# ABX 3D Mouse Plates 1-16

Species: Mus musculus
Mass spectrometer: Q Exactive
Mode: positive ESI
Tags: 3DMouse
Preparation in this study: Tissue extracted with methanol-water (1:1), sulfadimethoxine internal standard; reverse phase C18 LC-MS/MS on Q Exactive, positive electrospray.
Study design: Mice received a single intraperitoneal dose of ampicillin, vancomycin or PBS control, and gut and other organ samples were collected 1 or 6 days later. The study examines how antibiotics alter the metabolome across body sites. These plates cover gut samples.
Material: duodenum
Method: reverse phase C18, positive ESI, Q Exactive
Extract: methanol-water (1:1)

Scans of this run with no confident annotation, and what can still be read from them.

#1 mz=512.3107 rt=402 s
+ (up to 5%) | 60.045 / 60.081 [C3H10N+] / 87.100 / 106.051 [C3H8NO3+] / 125.000 / 155.011 / 186.078 / 471.161
++ (5 to 25%) | 86.097 [C5H12N+] / 88.039 [C3H6NO2+] / 327.289 [C20H39O3+] / 469.270 [C23H43NaO6P+]
+++ (25 to 60%) | 105.110 / 185.077
++++ (over 60%) | 104.107 [C5H14NO+] / 184.074
Assignment: Ion formula probably C25H48NNaO6P+. Class: Glycerophospholipids. This ion alone may not settle the call. (p = 0.89)

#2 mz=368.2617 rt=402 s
++ (5 to 25%) | 55.055 [C4H7+] / 69.070 [C5H9+] / 76.022 [C2H6NS+] / 79.054 [C6H7+] / 83.086 [C6H11+] / 87.027 [C4H7S+] / 88.040 [C3H6NO2+] / 93.070 [C7H9+] / 107.086 [C8H11+] / 121.101 [C9H13+] / 264.268 [C18H34N+]
+++ (25 to 60%) | 60.045 [C2H6NO+] / 67.054 [C5H7+] / 81.070 [C6H9+] / 95.086 [C7H11+] / 109.101 [C8H13+]
++++ (over 60%) | 106.050 / 368.261 [C21H38NO2S+ (precursor)]
Assignment: Likely formula C21H37NO2S ([M+H]+, ion C21H38NO2S+). A better scan would help confirm this. (p = 0.74).
Ranked candidates for C21H37NO2S [M+H]+: CCCCCC=CCC=CCCCCCCCC1NC(C(=O)O)CS1 (in silico) 18% | none of these 82%

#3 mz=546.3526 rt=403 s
+ (up to 5%) | 57.034 / 81.070 [C6H9+] / 83.086 / 97.101 / 109.101
++ (5 to 25%) | 57.070 [C4H9+] / 71.086 [C5H11+] / 85.101 [C6H13+] / 95.086 [C7H11+] / 104.107 [C5H14NO+] / 546.353 [C26H54NNaO7P+ (precursor)]
+++ (25 to 60%) | 86.097 [C5H12N+] / 341.305 [C21H41O3+] / 487.280 [C23H45NaO7P+]
++++ (over 60%) | 146.982 [C2H5NaO4P+]
Assignment: Likely formula C26H54NO7P ([M+Na]+, ion C26H54NNaO7P+). (p = 1.00)

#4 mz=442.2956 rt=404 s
+ (up to 5%) | 148.860 / 171.988 / 258.945
++ (5 to 25%) | 70.929 / 119.086 [C9H11+] / 123.012 / 123.044 [C7H7O2+] / 323.916 / 382.852 / 388.025
++++ (over 60%) | 136.076 [C8H10NO+] / 165.055 [C9H9O3+] / 182.082 [C9H12NO3+]
Assignment: Likely formula C27H39NO4 ([M+H]+, ion C27H40NO4+). (p = 0.97)

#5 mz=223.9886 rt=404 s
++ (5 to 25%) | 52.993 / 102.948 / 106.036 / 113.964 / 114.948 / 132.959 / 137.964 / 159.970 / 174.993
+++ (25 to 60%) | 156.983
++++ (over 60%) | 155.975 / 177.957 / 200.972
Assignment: Likely inorganic or metal-containing ion. (p = 0.80)

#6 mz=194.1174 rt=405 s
+ (up to 5%) | 107.049 [C7H7O+] / 112.967 / 129.979 / 130.966 / 188.925
++ (5 to 25%) | 58.066 [C3H8N+] / 111.968 / 148.977
++++ (over 60%) | 135.044 [C8H7O2+] / 194.118 [C11H16NO2+ (precursor)]
Assignment: Likely formula C11H16NO2 ([M]+, ion C11H16NO2+). (p = 0.74).
Ranked candidates for C11H16NO2 [M]+: (4-carboxyphenyl)methyl-trimethylazanium, C[N+](C)(C)Cc1ccc(C(=O)O)cc1 51% | none of these 49%

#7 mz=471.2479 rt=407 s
+ (up to 5%) | 69.070 [C5H9+] / 79.054 [C6H7+] / 83.086 [C6H11+] / 93.070 [C7H9+] / 107.086 [C8H11+] / 109.101 [C8H13+] / 176.992 [C3H7NaO5P+] / 359.256 [C21H36NaO3+] / 439.222 [C21H37NaO6P+] / 453.237 [C22H39NaO6P+]
++ (5 to 25%) | 67.055 [C5H7+] / 81.070 [C6H9+] / 95.086 [C7H11+] / 209.019 [C4H11NaO6P+] / 337.274 [C21H37O3+] / 377.267 [C21H38NaO4+]
+++ (25 to 60%) | 134.982 [CH5NaO4P+]
++++ (over 60%) | 471.249 [C22H41NaO7P+ (precursor)]
Assignment: [M+Na]+ of C22H41O7P; a weak lead is CCCCCC=CCC=CCCCCCCCC(=O)OCC(O)COP(=O)(O)OC or something close to it. Class: Glycerophospholipids. (p = 0.52).
Ranked candidates for C22H41O7P [M+Na]+: CCCCCC=CCC=CCCCCCCCC(=O)OCC(O)COP(=O)(O)OC 43% | CCCCCC=CCC=CCCCCCCCC(=O)OC(CO)COP(=O)(O)OC (in silico) 6% | none of these 51%

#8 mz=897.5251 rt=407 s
+ (up to 5%) | 69.070 [C5H9+] / 109.101 [C8H13+] / 121.101 / 187.036
++ (5 to 25%) | 67.055 [C5H7+] / 81.070 [C6H9+] / 86.097 / 95.086 [C7H11+] / 245.227 [C18H29+] / 263.237 [C18H31O+]
+++ (25 to 60%) | 113.000 [CH6O4P+] / 337.274 [C21H37O3+]
++++ (over 60%) | 169.026 [C4H10O5P+]
Assignment: Ion formula probably C44H83O14P2+. This ion alone may not settle the call. (p = 0.72)

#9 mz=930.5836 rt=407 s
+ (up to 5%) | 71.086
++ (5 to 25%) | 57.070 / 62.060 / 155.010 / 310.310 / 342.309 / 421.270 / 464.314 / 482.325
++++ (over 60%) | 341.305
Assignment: Low-mass fragments fit 62.060 C2H8NO+, 57.070 C4H9+.

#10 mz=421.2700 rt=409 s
+ (up to 5%) | 55.055 [C4H7+] / 67.055 [C5H7+] / 69.070 [C5H9+] / 97.101 / 167.874
++ (5 to 25%) | 57.070 [C4H9+] / 71.086 [C5H11+] / 81.070 [C6H9+] / 83.086 [C6H11+] / 85.101 [C6H13+] / 95.085 [C7H11+] / 109.101 [C8H13+] / 357.211
+++ (25 to 60%) | 98.984 [H4O4P+]
++++ (over 60%) | 155.010 [C3H8O5P+]
Assignment: Ion formula probably C21H42O6P+. (p = 0.74).
Ranked candidates for C21H41O6P [M+H]+: CPA(18:0/0:0), CCCCCCCCCCCCCCCCCC(=O)OCC1COP(=O)(O)O1 41% | none of these 59%

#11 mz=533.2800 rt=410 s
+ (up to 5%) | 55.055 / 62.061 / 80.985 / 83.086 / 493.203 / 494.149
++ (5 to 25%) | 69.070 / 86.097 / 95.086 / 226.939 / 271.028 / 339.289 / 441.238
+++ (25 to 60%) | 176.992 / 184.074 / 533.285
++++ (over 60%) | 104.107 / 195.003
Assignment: Low-mass fragments fit 104.107 C5H14NO+, 95.086 C7H11+, 86.097 C5H12N+, 69.070 C5H9+. Commonly read as 104.107 (choline), though other structures fit.

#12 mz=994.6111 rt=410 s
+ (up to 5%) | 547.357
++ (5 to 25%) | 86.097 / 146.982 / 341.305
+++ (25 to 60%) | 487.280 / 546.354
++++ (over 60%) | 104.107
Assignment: Low-mass fragments fit 104.107 C5H14NO+, 86.097 C5H12N+. Commonly read as 104.107 (choline), 86.097 (leucine or isoleucine immonium), though other structures fit.

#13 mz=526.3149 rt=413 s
++ (5 to 25%) | 57.070 [C4H9+] / 60.045 [C2H6NO+] / 60.081 [C3H10N+] / 71.086 [C5H11+] / 86.097 [C5H12N+] / 95.086 [C7H11+] / 98.984 [H4O4P+] / 105.110 / 106.050 [C3H8NO3+] / 125.000 [C2H6O4P+] / 155.010 [C3H8O5P+] / 186.078 / 342.309
+++ (25 to 60%) | 88.039 [C3H6NO2+] / 185.077 / 341.305 [C21H41O3+]
++++ (over 60%) | 104.107 [C5H14NO+] / 184.073 [C5H15NO4P+]
Assignment: Tentatively the lipid LPS 18:0 (C24H48NO9P, [M+H]+). (p = 0.90)

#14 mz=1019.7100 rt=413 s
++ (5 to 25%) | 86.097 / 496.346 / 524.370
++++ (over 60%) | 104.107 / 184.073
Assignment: Low-mass fragments fit 104.107 C5H14NO+, 86.097 C5H12N+. Commonly read as 104.107 (choline), though other structures fit.

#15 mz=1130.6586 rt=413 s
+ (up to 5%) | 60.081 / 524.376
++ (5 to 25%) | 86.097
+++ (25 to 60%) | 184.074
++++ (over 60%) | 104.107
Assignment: Low-mass fragments fit 104.107 C5H14NO+, 86.097 C5H12N+. Commonly read as 104.107 (choline), though other structures fit.

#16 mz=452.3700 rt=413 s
+ (up to 5%) | 69.070 / 95.085
++ (5 to 25%) | 60.081 [C3H10N+] / 83.086 [C6H11+] / 280.300 [C19H38N+]
+++ (25 to 60%) | 452.374 [C25H51NNaO4+ (precursor)]
++++ (over 60%) | 85.029 [C4H5O2+]
Assignment: Ion formula probably C25H51NNaO4+. This ion alone may not settle the call. (p = 0.60)

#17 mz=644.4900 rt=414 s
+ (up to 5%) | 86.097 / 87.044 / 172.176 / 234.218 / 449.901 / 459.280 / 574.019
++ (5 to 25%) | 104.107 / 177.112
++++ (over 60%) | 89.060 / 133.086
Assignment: Low-mass fragments fit 133.086 C6H13O3+, 104.107 C5H14NO+, 89.060 C4H9O2+. Commonly read as 133.086 (polyethylene glycol unit), 89.060 (polyethylene glycol unit), though other structures fit.

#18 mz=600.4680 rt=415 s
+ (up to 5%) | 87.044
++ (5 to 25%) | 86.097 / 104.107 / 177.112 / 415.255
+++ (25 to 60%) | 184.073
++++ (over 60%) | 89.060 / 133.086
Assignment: Low-mass fragments fit 133.086 C6H13O3+, 104.107 C5H14NO+, 89.060 C4H9O2+, 86.097 C5H12N+. Commonly read as 133.086 (polyethylene glycol unit), 89.060 (polyethylene glycol unit), though other structures fit.

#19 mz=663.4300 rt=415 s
+ (up to 5%) | 63.011 / 337.272 [C19H38NaO3+]
++ (5 to 25%) | 86.097 [C5H12N+] / 140.068 [C5H11NNaO2+] / 146.982 [C2H5NaO4P+] / 546.353 [C26H54NNaO7P+]
+++ (25 to 60%) | 487.279
++++ (over 60%) | 104.107 [C5H14NO+]
Assignment: Ion formula probably C31H65N2NaO9P+. This ion alone may not settle the call. (p = 0.54)

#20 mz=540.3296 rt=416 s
+ (up to 5%) | 95.086
++ (5 to 25%) | 56.050 [C3H6N+] / 74.060 [C3H8NO+] / 89.060 [C4H9O2+] / 104.107 [C5H14NO+] / 120.066 [C4H10NO3+] / 155.011 [C3H8O5P+] / 184.074 [C5H15NO4P+] / 341.305 [C21H41O3+]
++++ (over 60%) | 102.055 [C4H8NO2+]
Assignment: Likely formula C25H50NO9P ([M+H]+, ion C25H51NO9P+). (p = 0.98).
Ranked candidates for C25H50NO9P [M+H]+: CCCCCCCCCCCCCCCCCC(=O)OCC(O)COP(=O)(O)OC(C)C(N)C(=O)O 28% | CCCCCCCCCCCCCCCCCC(=O)OCC(O)COP(=O)(O)OCC(NC)C(=O)O 9% | CCCCCCCCCCCCCCCCCC(=O)OCC(O)COP(=O)(O)OCC(N)C(=O)OC 3% | none of these 60%

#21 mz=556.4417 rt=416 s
++ (5 to 25%) | 87.044 [C4H7O2+] / 104.107 / 177.113 [C8H17O4+] / 371.228 [C16H35O9+]
++++ (over 60%) | 89.060 [C4H9O2+] / 133.086 [C6H13O3+]
Assignment: Likely Octaethylene glycol monododecyl ether, CCCCCCCCCCCCOCCOCCOCCOCCOCCOCCOCCOCCO or a close isomer (C28H58O9, [M+NH4]+). (p = 0.74).
Ranked candidates for C28H58O9 [M+NH4]+: Octaethylene glycol monododecyl ether, CCCCCCCCCCCCOCCOCCOCCOCCOCCOCCOCCOCCO 74% | none of these 26%

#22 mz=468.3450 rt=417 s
++ (5 to 25%) | 57.034 [C3H5O+] / 85.101 [C6H13+] / 155.010 [C3H8O5P+] / 173.021 [C3H10O6P+] / 177.113 / 313.274 [C19H37O3+] / 313.329 / 327.325 [C21H43O2+] / 425.303 [C21H46O6P+]
+++ (25 to 60%) | 57.070 [C4H9+] / 71.086 [C5H11+] / 75.044 [C3H7O2+] / 98.984 [H4O4P+] / 133.086 / 283.175 / 295.319
++++ (over 60%) | 62.060 [C2H8NO+] / 89.060
Assignment: Tentatively the lipid LPE O-18:0 (C23H50NO6P, [M+H]+). (p = 0.57)

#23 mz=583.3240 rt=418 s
+ (up to 5%) | 67.055 [C5H7+] / 69.070 / 109.028 / 111.117 / 267.267 [C18H35O+] / 317.064
++ (5 to 25%) | 57.070 [C4H9+] / 71.086 [C5H11+] / 81.070 [C6H9+] / 83.086 [C6H11+] / 85.101 [C6H13+] / 95.086 [C7H11+] / 97.101 [C7H13+] / 109.101 [C8H13+] / 342.310
+++ (25 to 60%) | 98.984 [H4O4P+] / 341.305 [C21H41O3+]
++++ (over 60%) | 155.011 [C3H8O5P+]
Assignment: Likely the lipid LPI 18:0 (C27H53O12P, [M+H-H2O]+). (p = 0.81)

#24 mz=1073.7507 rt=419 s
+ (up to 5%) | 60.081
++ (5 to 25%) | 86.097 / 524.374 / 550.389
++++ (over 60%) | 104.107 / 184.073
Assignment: Low-mass fragments fit 104.107 C5H14NO+, 86.097 C5H12N+. Commonly read as 104.107 (choline), though other structures fit.

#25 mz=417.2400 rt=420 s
++ (5 to 25%) | 67.055 [C5H7+] / 69.070 [C5H9+] / 83.086 [C6H11+] / 107.086 [C8H11+] / 121.102 [C9H13+] / 123.117 [C9H15+] / 135.117 [C10H15+] / 137.133 [C10H17+] / 149.132 [C11H17+] / 151.148 [C11H19+] / 163.148 [C12H19+] / 245.227 [C18H29+]
+++ (25 to 60%) | 81.070 [C6H9+] / 95.086 [C7H11+] / 98.984 [H4O4P+] / 109.101 [C8H13+] / 263.237 [C18H31O+]
++++ (over 60%) | 155.011 [C3H8O5P+]
Assignment: Ion formula probably C21H38O6P+. (p = 0.64).
Ranked candidates for C21H37O6P [M+H]+: CPA(18:2(9Z,12Z)/0:0), CCCCCC=CCC=CCCCCCCCC(=O)OCC1COP(=O)(O)O1 43% | none of these 57%
